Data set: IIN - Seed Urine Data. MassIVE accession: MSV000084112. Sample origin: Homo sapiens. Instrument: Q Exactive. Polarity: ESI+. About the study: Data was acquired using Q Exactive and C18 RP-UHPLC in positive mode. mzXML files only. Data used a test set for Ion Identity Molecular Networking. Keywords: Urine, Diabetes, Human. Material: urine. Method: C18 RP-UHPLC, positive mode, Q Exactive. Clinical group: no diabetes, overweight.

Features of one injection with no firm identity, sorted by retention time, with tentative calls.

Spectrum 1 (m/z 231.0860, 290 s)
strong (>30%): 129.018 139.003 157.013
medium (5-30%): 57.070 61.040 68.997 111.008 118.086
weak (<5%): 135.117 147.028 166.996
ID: Composition C10H15O6+; not identified further. (p = 1.00).
Peaks:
157.013 C6H5O5+
147.028 C5H7O5+
129.018 C5H5O4+
111.008 C5H3O3+
68.997 C3HO2+
57.070 C4H9+

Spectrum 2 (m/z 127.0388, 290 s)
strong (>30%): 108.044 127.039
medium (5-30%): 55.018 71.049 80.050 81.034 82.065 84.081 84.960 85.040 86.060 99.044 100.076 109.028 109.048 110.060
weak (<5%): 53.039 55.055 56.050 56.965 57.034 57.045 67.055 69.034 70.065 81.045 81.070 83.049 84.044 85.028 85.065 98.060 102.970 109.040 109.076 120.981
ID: Precursor loses H2O to 109.028, CO to 99.044, CH2O2 to 81.034. Low-mass fragments fit 109.028 C6H5O2+, 99.044 C5H7O2+, 85.040 C3H5N2O+, 81.034 C5H5O+, 71.049 C4H7O+, 55.055 C4H7+, 55.018 C3H3O+, 53.039 C4H5+.

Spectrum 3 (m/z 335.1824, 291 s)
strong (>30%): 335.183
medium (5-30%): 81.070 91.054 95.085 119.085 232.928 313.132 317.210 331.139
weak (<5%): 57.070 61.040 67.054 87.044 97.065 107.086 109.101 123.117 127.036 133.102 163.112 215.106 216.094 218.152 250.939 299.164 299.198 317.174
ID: Best ion formula, uncertain: C17H28NaO5+. (p = 0.59).
Peaks:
335.183 C17H28NaO5+ precursor
215.106 C14H15O2+
163.112 C11H15O+
133.102 C10H13+
127.036 C4H8NaO3+
123.117 C9H15+
119.085 C9H11+
109.101 C8H13+
107.086 C8H11+
97.065 C6H9O+
95.085 C7H11+
91.054 C7H7+
87.044 C4H7O2+
81.070 C6H9+
67.054 C5H7+
57.070 C4H9+

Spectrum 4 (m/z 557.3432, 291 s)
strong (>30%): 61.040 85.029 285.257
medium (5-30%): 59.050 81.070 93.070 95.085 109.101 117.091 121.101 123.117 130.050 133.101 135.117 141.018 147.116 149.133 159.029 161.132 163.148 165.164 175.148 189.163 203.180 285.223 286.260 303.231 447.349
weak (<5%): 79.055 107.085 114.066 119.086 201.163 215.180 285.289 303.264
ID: Low-mass fragments fit 165.164 C12H21+, 163.148 C12H19+, 161.132 C12H17+, 149.133 C11H17+, 147.116 C11H15+, 135.117 C10H15+, 133.101 C10H13+, 130.050 C5H8NO3+, 123.117 C9H15+, 121.101 C9H13+, 109.101 C8H13+, 95.085 C7H11+, 93.070 C7H9+, 85.029 C4H5O2+, 81.070 C6H9+, 59.050 C3H7O+. Candidate ion formulas, none certain: C28H49N2O9+ (score 0.35, explains 100%).

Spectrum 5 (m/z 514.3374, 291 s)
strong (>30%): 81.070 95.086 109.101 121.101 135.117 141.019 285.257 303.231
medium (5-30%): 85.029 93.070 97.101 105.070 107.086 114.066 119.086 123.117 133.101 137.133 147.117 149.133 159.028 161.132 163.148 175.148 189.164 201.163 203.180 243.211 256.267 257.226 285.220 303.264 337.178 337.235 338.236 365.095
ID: Tentatively Pregnanediol glucuronide, CC(O)C1CCC2C3CCC4CC(OC5OC(C(=O)O)C(O)C(O)C5O)CCC4(C)C3CCC12C or a related isomer (C27H44O8, [M+NH4]+). Class: Steroids and steroid derivatives. (p = 0.54).
Peaks:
303.231 C20H31O2+
285.257 C21H33+
257.226 C19H29+
243.211 C18H27+
203.180 C15H23+
201.163 C15H21+
189.164 C14H21+
175.148 C13H19+
163.148 C12H19+
161.132 C12H17+
159.028 C6H7O5+
149.133 C11H17+
147.117 C11H15+
141.019 C6H5O4+
137.133 C10H17+
135.117 C10H15+
133.101 C10H13+
123.117 C9H15+
121.101 C9H13+
119.086 C9H11+
109.101 C8H13+
107.086 C8H11+
105.070 C8H9+
97.101 C7H13+
95.086 C7H11+
93.070 C7H9+
85.029 C4H5O2+
81.070 C6H9+
Possible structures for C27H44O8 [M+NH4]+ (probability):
Pregnanediol glucuronide, CC(O)C1CCC2C3CCC4CC(OC5OC(C(=O)O)C(O)C(O)C5O)CCC4(C)C3CCC12C 0.54
CC(O)C1CCC2C3CCC4CC(OC5C(O)OC(C(=O)O)C(O)C5O)CCC4(C)C3CCC12C 0.04
CC1CC2CC(OC3OC(C(=O)O)C(O)C(O)C3O)CCC2(C)C2CCC3(C)C(CCC3(C)O)C12 0.03
CC(OC1OC(C(=O)O)C(O)C(O)C1O)C1CCC2C3CCC4CC(O)CCC4(C)C3CCC12C (in silico) 0.03
not listed 0.36

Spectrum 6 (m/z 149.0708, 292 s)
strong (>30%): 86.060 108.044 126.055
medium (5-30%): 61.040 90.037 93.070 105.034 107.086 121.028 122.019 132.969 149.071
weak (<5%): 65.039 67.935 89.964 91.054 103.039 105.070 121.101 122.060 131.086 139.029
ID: Best ion formula, uncertain: C8H9N2O+.

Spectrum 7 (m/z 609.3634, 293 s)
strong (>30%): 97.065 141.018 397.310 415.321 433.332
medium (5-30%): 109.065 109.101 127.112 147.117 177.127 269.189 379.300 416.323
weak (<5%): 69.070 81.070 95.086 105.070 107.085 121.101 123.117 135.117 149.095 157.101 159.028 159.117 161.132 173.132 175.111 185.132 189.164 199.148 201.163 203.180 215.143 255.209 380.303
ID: Likely formula C33H52O10 ([M+H]+, ion C33H53O10+). Class: Steroids and steroid derivatives. (p = 0.87).
Peaks:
433.332 C27H45O4+
415.321 C27H43O3+
397.310 C27H41O2+
379.300 C27H39O+
269.189 C19H25O+
203.180 C15H23+
201.163 C15H21+
199.148 C15H19+
189.164 C14H21+
177.127 C12H17O+
159.117 C12H15+
147.117 C11H15+
141.018 C6H5O4+
135.117 C10H15+
127.112 C8H15O+
109.101 C8H13+
109.065 C7H9O+
107.085 C8H11+
97.065 C6H9O+
95.086 C7H11+
69.070 C5H9+

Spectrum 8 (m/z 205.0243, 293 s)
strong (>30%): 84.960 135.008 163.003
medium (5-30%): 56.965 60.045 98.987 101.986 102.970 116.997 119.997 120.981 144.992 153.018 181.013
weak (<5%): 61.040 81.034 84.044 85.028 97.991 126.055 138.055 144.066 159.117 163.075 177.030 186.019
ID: Reads as calcium adduct ion (CaC3H9N4O4+). (p = 0.82)
